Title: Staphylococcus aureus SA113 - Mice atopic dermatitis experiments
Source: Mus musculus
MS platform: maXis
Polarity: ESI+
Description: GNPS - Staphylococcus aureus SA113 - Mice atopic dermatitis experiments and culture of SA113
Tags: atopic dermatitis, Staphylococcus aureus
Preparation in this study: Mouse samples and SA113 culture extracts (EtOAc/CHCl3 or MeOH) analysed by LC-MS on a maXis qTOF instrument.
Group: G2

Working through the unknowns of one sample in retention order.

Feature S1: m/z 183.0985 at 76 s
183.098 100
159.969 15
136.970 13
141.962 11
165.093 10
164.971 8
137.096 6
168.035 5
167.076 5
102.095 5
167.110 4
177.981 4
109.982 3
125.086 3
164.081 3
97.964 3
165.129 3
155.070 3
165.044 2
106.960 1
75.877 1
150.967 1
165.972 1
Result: Losses from the precursor: C2H4 to 155.070.

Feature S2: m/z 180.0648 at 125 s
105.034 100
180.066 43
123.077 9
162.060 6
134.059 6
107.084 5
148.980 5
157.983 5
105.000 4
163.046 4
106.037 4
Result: Composition C9H10NO3+; not identified further. Likely class: Benzene and substituted derivatives. This scan alone may not settle the call. Confidence 0.98.
Peaks:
m/z 105.034 C7H5O+ (loss of C2H5NO2)
m/z 134.059 C8H8NO+ (loss of CH2O2)
m/z 180.066 C9H10NO3+ (precursor)

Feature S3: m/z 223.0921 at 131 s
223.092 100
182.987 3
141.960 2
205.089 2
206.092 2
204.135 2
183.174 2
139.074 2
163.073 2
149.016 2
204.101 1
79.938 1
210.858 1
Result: Ion formula probably C10H16NaO4+. Another ion of the same compound would help confirm this.

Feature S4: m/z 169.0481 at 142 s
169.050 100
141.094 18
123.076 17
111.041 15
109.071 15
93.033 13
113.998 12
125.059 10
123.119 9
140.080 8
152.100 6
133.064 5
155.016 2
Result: Ion formula probably C8H9O4+.

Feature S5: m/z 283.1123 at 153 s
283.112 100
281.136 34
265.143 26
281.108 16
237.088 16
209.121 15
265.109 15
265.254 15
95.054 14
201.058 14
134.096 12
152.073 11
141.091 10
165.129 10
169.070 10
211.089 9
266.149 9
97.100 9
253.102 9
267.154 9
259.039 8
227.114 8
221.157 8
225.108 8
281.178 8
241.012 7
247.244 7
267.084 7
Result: Fragments with one fitting formula: 165.129 C11H17O+, 97.100 C7H13+.

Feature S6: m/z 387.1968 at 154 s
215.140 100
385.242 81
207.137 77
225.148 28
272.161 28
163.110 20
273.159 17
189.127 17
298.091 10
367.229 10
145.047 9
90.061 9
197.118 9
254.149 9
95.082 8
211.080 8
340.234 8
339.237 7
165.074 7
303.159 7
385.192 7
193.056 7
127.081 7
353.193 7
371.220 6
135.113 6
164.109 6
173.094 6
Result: Ion formula probably C18H28N4NaO4+. Another ion of the same compound would help confirm this. Confidence 0.86.
Peaks:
m/z 135.113 C5H15N2O2+
m/z 145.047 C4H10NaO4+
m/z 165.074 C5H10N4NaO+
m/z 197.118 C11H17O3+ (loss of C7H11N4NaO)
m/z 211.080 C6H12N4NaO3+ (loss of C12H16O)

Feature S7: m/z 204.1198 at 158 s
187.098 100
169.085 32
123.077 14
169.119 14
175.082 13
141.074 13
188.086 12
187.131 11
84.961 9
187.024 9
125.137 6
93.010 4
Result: Composition C9H18NO4+; not identified further. This scan alone may not settle the call.

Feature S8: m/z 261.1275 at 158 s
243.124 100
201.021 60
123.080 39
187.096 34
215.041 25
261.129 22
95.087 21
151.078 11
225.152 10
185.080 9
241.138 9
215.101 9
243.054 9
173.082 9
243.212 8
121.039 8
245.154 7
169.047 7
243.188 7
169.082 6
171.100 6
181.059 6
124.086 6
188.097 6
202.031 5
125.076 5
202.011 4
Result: Losses from the precursor: HCl to 225.152. Fragments with one fitting formula: 95.087 C7H11+.

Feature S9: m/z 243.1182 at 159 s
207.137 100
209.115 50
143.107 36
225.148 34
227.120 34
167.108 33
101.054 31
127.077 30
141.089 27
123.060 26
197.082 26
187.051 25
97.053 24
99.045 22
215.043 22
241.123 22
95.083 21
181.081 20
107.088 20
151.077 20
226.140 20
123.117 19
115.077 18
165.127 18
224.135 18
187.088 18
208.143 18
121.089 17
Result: Fragments with one fitting formula: 123.117 C9H15+.

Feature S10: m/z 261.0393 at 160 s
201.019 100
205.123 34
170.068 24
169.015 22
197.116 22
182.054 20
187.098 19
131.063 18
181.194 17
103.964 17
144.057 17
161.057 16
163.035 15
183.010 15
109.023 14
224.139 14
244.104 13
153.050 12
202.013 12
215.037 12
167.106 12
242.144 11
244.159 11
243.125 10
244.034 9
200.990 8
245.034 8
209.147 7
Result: Losses from the precursor: CH2O2 to 215.037, C2H4O2 to 201.019.

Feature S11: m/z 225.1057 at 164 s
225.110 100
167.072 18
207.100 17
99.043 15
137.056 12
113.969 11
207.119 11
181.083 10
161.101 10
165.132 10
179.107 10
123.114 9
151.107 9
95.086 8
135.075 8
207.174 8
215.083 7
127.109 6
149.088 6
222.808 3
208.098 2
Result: Losses from the precursor: C2H2O3 to 151.107. Fragments with one fitting formula: 151.107 C5H15N2O3+, 95.086 C7H11+.

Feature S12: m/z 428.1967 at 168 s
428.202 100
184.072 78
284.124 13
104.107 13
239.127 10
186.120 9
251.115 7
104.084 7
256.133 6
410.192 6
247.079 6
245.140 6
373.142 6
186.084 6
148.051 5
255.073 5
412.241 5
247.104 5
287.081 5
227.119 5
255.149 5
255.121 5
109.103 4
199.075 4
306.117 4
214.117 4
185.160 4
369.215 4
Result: Fragments with one fitting formula: 109.103 C8H13+, 104.107 C5H14NO+. Commonly read as 104.107 (choline), though other structures fit.

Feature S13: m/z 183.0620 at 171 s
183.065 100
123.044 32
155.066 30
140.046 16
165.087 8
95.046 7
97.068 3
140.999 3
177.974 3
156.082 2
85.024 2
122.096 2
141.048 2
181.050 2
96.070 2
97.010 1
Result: [M+H]+ of C9H10O4, probably Syringaldehyde, COc1cc(C=O)cc(OC)c1O. Likely class: Phenols. This scan alone may not settle the call. Confidence 0.75.
Structure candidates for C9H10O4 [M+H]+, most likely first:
0.75 Syringaldehyde, COc1cc(C=O)cc(OC)c1O
0.25 not listed
Peaks:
m/z 123.044 C7H7O2+ (loss of C2H4O2)
m/z 183.065 C9H11O4+ (precursor)

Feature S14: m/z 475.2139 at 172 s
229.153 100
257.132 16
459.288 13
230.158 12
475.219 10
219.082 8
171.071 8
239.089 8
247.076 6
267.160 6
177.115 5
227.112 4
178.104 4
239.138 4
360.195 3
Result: Ion formula probably C20H35N4O7S+. This scan alone may not settle the call. Confidence 0.63.
Peaks:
m/z 229.153 C11H21N2O3+
m/z 267.160 C15H23O4+
m/z 475.219 C20H35N4O7S+ (precursor)

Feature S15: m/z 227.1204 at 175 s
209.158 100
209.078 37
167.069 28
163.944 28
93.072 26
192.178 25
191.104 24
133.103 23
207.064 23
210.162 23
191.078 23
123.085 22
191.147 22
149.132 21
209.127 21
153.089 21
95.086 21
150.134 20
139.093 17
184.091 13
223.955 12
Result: Losses from the precursor: HCl to 191.147. Fragments with one fitting formula: 95.086 C7H11+.
